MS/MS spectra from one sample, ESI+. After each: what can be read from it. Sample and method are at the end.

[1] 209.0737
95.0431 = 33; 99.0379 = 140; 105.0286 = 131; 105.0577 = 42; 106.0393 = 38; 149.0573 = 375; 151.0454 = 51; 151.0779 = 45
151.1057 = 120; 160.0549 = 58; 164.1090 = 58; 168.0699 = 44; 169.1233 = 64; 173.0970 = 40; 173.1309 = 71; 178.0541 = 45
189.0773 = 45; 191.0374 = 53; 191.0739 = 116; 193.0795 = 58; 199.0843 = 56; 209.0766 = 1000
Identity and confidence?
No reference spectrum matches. No confident formula. Mass differences fit HCl to 173.0970. RT = 2.3 min

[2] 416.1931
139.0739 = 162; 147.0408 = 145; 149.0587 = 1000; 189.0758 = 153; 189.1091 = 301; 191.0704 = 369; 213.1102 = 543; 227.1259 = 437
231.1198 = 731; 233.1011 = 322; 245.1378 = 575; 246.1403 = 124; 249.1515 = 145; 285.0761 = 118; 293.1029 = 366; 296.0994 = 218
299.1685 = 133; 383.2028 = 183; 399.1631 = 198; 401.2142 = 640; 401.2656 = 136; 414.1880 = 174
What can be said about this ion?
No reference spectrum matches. No confident formula. Mass differences fit NH3 to 399.1631, C8H13NO5 to 213.1102. RT = 3.3 min

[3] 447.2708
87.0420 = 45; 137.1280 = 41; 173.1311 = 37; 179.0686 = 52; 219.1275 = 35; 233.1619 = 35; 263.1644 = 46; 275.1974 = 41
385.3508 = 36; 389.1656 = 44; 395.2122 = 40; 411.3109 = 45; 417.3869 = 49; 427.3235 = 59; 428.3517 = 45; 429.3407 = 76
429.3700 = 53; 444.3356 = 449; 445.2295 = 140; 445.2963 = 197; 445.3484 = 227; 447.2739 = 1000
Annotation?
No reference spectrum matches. No confident formula. By mass alone: 87.0420 C4H7O2+. RT = 5.1 min

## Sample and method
Source: Homo sapiens
Instrument: maXis
Study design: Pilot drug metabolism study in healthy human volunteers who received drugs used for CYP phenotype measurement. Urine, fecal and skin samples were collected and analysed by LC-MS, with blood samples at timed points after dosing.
Sample metadata: material: skin; clinical group: healthy
Title: DrugMetabolism
Accession: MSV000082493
